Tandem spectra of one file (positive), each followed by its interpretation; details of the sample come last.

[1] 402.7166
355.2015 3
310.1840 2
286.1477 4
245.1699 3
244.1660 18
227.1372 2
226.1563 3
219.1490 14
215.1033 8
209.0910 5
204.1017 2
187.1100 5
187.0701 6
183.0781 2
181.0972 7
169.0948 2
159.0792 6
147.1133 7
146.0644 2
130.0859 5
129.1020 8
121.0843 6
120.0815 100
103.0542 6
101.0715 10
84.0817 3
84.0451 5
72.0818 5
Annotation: By mass alone: 147.1133 C6H15N2O2+, 120.0815 C8H10N+, 103.0542 C8H7+, 101.0715 C4H9N2O+, 84.0451 C4H6NO+, 72.0818 C4H10N+. Often a marker: 120.0815 (phenylalanine immonium); isomers are possible. RT = 156 s

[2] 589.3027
589.3020 28 [precursor]
572.2861 3
571.2943 3
467.2325 6
466.2326 25 [C26H32N3O5+]
465.2248 82 [C26H31N3O5+•]
464.2186 100 [C26H30N3O5+]
450.2065 3
448.2155 3
447.2202 7
422.2381 8
421.2365 19
407.2202 5 [C21H31N2O6+]
406.2117 20
405.2056 5
404.1976 2
393.2017 6 [C20H29N2O6+]
392.1960 12
349.2090 8
348.2084 33 [C22H26N3O+]
347.1932 3
346.1902 13 [C19H26N2O4+•]
334.1866 2
333.1853 8 [C23H25O2+]
301.1521 3
300.1440 5
299.1429 6 [C22H19O+]
121.0943 2
Annotation: C33H41N4O6+; most likely C33H40N4O6 as [M+H]+. No structure assigned. Class: Tetrapyrroles and derivatives. Estimated probability 0.87. RT = 286 s.
Possible structures for C33H40N4O6 [M+H]+ (probability): CC=C1C(=CC2=NC(=Cc3[nH]c(CC4NC(=O)C(CC)=C4C)c(C)c3CCC(=O)O)C(CCC(=O)O)=C2C)NC(=O)C1C (in silico): 0.13; not listed: 0.87

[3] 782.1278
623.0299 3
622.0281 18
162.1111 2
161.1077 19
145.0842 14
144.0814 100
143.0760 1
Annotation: By mass alone: 161.1077 C10H13N2+, 144.0814 C10H10N+. RT = 104 s

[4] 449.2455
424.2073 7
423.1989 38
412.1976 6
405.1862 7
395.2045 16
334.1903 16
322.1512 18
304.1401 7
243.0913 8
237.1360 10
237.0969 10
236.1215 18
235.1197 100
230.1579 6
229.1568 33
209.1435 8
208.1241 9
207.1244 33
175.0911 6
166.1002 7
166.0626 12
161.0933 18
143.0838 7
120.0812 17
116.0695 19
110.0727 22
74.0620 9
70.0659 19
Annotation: Probably not a sample metabolite as such: magnesium adduct ion, MgC17H37N4O8+. Estimated probability 0.81. RT = 222 s

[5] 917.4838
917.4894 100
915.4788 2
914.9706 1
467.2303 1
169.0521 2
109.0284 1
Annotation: Tentative composition C47H74NaO16+. A better scan would help confirm this. RT = 378 s

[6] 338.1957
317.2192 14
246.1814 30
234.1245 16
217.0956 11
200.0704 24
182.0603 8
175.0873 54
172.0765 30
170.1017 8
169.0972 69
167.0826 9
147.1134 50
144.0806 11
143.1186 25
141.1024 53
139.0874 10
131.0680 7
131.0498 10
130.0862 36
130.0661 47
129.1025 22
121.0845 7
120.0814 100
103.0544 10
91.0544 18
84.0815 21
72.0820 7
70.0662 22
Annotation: By mass alone: 147.1134 C6H15N2O2+, 144.0806 C10H10N+, 143.1186 C7H15N2O+, 139.0874 C7H11N2O+, 130.0661 C9H8N+, 120.0814 C8H10N+, 103.0544 C8H7+, 91.0544 C7H7+, 84.0815 C5H10N+, 72.0820 C4H10N+, 70.0662 C4H8N+. Often a marker: 130.0661 (indole methylene), 120.0814 (phenylalanine immonium), 91.0544 (benzyl or tropylium); isomers are possible. RT = 176 s

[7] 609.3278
609.3300 1 [precursor]
485.2504 2
484.2450 6 [C26H34N3O6+]
347.1618 2
318.1497 1
317.1475 2
305.1727 2
304.1732 14
303.1705 50 [C17H23N2O3+]
301.1545 3
287.1390 3
182.0821 5 [C9H12NO3+]
181.1058 8
180.1026 100 [C10H14NO2+]
164.0721 3
124.0759 8 [C7H10NO+]
Annotation: C33H45N4O7+; most likely C33H44N4O7 as [M+H]+. No structure assigned. Estimated probability 0.87. RT = 275 s.
Possible structures for C33H44N4O7 [M+H]+ (probability): CCC1=C(C)C(Cc2[nH]c(Cc3[nH]c(CC4NC(=O)C(C)=C4CCO)c(C)c3CCC(=O)O)c(CCC(=O)O)c2C)NC1=O: 0.30; CC=C1C(=O)NC(Cc2[nH]c(Cc3[nH]c(=CC4NC(=O)C(C)C4CC)c(=CO)c3CCC(=O)O)c(CCC(=O)O)c2C)C1C: 0.04; CCC1C(=O)NC(Cc2[nH]c(Cc3[nH]c(C=C4NC(=O)C(C)C4CC)c(C)c3CCC(=O)O)c(CCC(=O)O)c2C)C1=CO: 0.04; not listed: 0.62

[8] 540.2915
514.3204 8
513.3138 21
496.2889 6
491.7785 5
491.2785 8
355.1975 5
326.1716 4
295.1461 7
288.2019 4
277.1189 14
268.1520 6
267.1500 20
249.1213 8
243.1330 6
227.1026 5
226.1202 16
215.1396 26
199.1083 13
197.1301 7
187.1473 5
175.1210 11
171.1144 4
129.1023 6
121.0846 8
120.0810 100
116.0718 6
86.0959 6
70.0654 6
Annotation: By mass alone: 120.0810 C8H10N+, 116.0718 C5H10NO2+, 86.0959 C5H12N+, 70.0654 C4H8N+. Often a marker: 120.0810 (phenylalanine immonium); isomers are possible. RT = 210 s

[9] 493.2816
493.2809 100 [precursor]
477.2564 3
476.2502 7
465.2578 4
464.2550 14 [C27H34N3O4+ (CH3N lost)]
450.2421 5 [C26H32N3O4+ (C2H5N lost)]
419.1970 3
348.1570 4
322.1423 8
267.0880 4 [C14H11N4O2+]
266.0896 16
265.0872 88 [C17H13O3+]
253.0834 4
252.0723 4
251.0704 28 [C16H11O3+]
229.2039 24 [C11H25N4O+]
214.1947 8
212.1791 3
155.1186 30 [C8H15N2O+]
129.1410 6
120.0808 4 [C8H10N+]
120.0565 7 [C6H6N3+]
119.0509 8
116.0703 4 [C5H10NO2+]
112.1130 3
100.0743 4
98.0973 5 [C6H12N+]
84.0817 4 [C5H10N+]
Annotation: Tentatively O=C1C2c3cc(ccc3OC2c2ccc(O)cc2)C2CC(O)=NCCCN1CCCCNCCCN2 or a related isomer (C28H36N4O4, [M+H]+). Estimated probability 0.51. RT = 192 s.
Possible structures for C28H36N4O4 [M+H]+ (probability): O=C1C2c3cc(ccc3OC2c2ccc(O)cc2)C2CC(O)=NCCCN1CCCCNCCCN2: 0.35; O=C1CC2NCCCNCCCCN(CCCN1)C(=O)C=Cc1ccc(O)c(c1)Oc1ccc2cc1: 0.12; O=C1CC2NCCCNCCCCN(CCCN1)C(=O)C1c3c(cccc32)OC1c1ccc(O)cc1: 0.11; O=C1CC2NCCCCNCCCN(CCCN1)C(=O)C1c3cc2ccc3OC1c1ccc(O)cc1: 0.06; not listed: 0.36

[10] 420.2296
297.1481 2
296.1472 26
295.1446 100 [C18H19N2O2+]
294.1338 2
291.1707 1
281.1240 1
280.1191 5
277.1357 4 [C18H17N2O+]
249.1429 2
245.1575 1
236.1281 2
235.1262 3
180.1016 11 [C10H14NO2+]
167.0909 3
166.0867 27 [C9H12NO2+]
164.0711 3
162.0904 1
136.0751 1
131.0684 2
130.0658 14 [C9H8N+]
124.0769 1
Annotation: Tentative composition C25H30N3O3+. Estimated probability 0.61. RT = 312 s

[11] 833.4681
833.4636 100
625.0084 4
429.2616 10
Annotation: C43H70NaO14+; most likely C43H70O14 as [M+Na]+. No structure assigned. This ion alone may not settle the call. Estimated probability 0.88. RT = 332 s

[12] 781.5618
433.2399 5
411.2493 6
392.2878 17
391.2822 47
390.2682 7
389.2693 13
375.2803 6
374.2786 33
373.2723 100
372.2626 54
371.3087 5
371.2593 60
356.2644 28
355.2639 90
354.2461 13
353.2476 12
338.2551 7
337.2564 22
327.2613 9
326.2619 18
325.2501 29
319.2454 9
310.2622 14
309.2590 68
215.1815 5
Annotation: The ion is C48H77O8+. RT = 351 s

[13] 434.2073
337.1047 4
311.1259 6
310.1277 27
309.1238 100 [C18H17N2O3+]
292.1201 15 [C18H16N2O2+•]
291.1119 37
264.1257 5
263.1179 12 [C17H15N2O+]
251.1168 5
250.1109 8
249.1040 32 [C16H13N2O+]
248.1004 5
247.1259 7
237.1024 4 [C15H13N2O+]
93.0707 4 [C7H9+]
Annotation: C25H28N3O4+; most likely C25H27N3O4 as [M+H]+. No structure assigned. A better scan would help confirm this. Estimated probability 0.72. RT = 279 s

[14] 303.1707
303.1725 17 [precursor]
288.1458 6
275.1349 4
274.1312 5
273.1238 5 [C15H17N2O3+ (C2H6 lost)]
257.1648 6 [C16H21N2O+ (CH2O2 lost)]
244.1511 16
243.1486 100 [C15H19N2O+ (C2H4O2 lost)]
231.1491 7 [C14H19N2O+ (C3H4O2 lost)]
230.1391 12
229.1359 6
228.1261 11 [C14H16N2O+•]
227.1258 5
226.1279 8
216.1190 11
215.1548 9 [C14H19N2+ (C3H4O3 lost)]
215.1191 25 [C13H15N2O+ (C4H8O2 lost)]
213.1044 8
202.1226 5 [C13H16NO+]
200.1425 8
198.1326 4
172.1165 4
166.0862 13 [C9H12NO2+]
157.0999 4
148.0755 15 [C9H10NO+]
124.0755 17 [C7H10NO+]
Annotation: Tentatively CCC1=C(C)C(=O)NC1=Cc1[nH]c(C)c(CCC(=O)O)c1C or a related isomer (C17H22N2O3, [M+H]+). Estimated probability 0.51. RT = 297 s.
Possible structures for C17H22N2O3 [M+H]+ (probability): CCC1=C(C)C(=O)NC1=Cc1[nH]c(C)c(CCC(=O)O)c1C: 0.10; CCC1=C(CC)C(=Cc2[nH]cc(CCC(=O)O)c2C)NC1=O: 0.04; CCC1=C(C)C(=O)NC1=Cc1cc(C)c(CCCC(=O)O)[nH]1: 0.03; not listed: 0.83

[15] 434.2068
381.2875 5
311.1324 5
310.1267 14
309.1249 100 [C18H17N2O3+]
293.1292 4 [C18H17N2O2+]
291.1128 19 [C18H15N2O2+]
263.1205 11
250.1108 6
249.1049 16
247.1249 5 [C17H15N2+]
245.1314 4
170.9953 4
166.0875 7 [C9H12NO2+]
148.0723 4 [C4H10N3O3+]
145.0497 6
144.0440 34 [C9H6NO+]
Annotation: Tentative composition C25H28N3O4+. A better scan would help confirm this. Estimated probability 0.82. RT = 280 s

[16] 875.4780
875.4782 100 [precursor]
872.9626 1
872.4681 2
485.2609 1 [C21H41O12+]
483.3088 1 [C28H44NaO5+]
446.7247 1
446.2308 1
437.1875 1
247.0870 1
188.0658 1
187.0610 1 [C8H11O5+]
Annotation: Tentative composition C45H72NaO15+. A better scan would help confirm this. Estimated probability 0.69. RT = 357 s

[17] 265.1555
166.0865 10 [C9H12NO2+ (C5H9NO lost)]
146.0584 4
134.0978 3
133.1034 3
131.0508 3
121.0835 8
120.0808 100 [C8H10N+]
112.0869 5
103.0553 5 [C8H7+]
86.0962 4
72.0814 44 [C4H10N+]
70.0690 6
Annotation: C14H21N2O3+; most likely C14H20N2O3 as [M+H]+. No structure assigned. Estimated probability 0.99. RT = 160 s.
Possible structures for C14H20N2O3 [M+H]+ (probability): Valylphenylalanine, CC(C)C(N)C(=O)NC(Cc1ccccc1)C(=O)O: 0.10; not listed: 0.90

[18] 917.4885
917.4891 100 [precursor]
289.0952 1
229.0690 1 [C8H14NaO6+]
169.0496 3 [C8H9O4+]
109.0285 3 [C6H5O2+]
Annotation: Tentative composition C47H74NaO16+. A better scan would help confirm this. Estimated probability 0.82. RT = 376 s

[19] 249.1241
232.0965 21 [C13H14NO3+ (NH3 lost)]
214.0882 22 [C13H12NO2+ (H2O + NH3 lost)]
196.0757 37 [C13H10NO+ (2 H2O + NH3 lost)]
184.0741 6
183.0626 6
173.0811 7
172.0756 72 [C11H10NO+ (C2H7NO2 lost)]
170.9926 5
170.0978 15 [C12H12N+ (CH5NO3 lost)]
170.0576 5
169.0888 13 [C12H11N+•]
168.0802 69
167.0729 17 [C12H9N+•]
160.0764 17 [C10H10NO+ (C3H7NO2 lost)]
159.1039 6
158.0969 53 [C11H12N+ (C2H5NO3 lost)]
156.0824 6
155.0712 8 [C8H11O3+ (C5H6N2 lost)]
154.0665 8 [C11H8N+ (C2H9NO3 lost)]
148.0756 6 [C9H10NO+]
146.0579 5
145.0865 9
144.0811 100 [C10H10N+]
143.0719 18
132.0836 8
130.0639 5
Annotation: C13H17N2O3+; most likely C13H16N2O3 as [M+H]+. No structure assigned. Estimated probability 0.81. RT = 116 s.
Possible structures for C13H16N2O3 [M+H]+ (probability): 2-amino-3-[2-(2-hydroxyethyl)-1H-indol-3-yl]propanoic acid, NC(Cc1c(CCO)[nH]c2ccccc12)C(=O)O: 0.26; NC(CC12COCC1Nc1ccccc12)C(=O)O: 0.06; NC(CC12CCOC1Nc1ccccc12)C(=O)O: 0.04; NC(CC12OCCC1Nc1ccccc12)C(=O)O: 0.04; not listed: 0.60

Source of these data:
Source: Acinonyx jubatus
Acquired on: maXis
Preparation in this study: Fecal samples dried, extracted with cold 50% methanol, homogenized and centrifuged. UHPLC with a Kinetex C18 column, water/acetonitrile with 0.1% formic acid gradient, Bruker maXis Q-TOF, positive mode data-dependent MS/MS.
Material: feces
Treatment: diet transition phase 2
Method: C18 UHPLC, maXis Q-TOF, positive mode
Extract: 50% methanol
Data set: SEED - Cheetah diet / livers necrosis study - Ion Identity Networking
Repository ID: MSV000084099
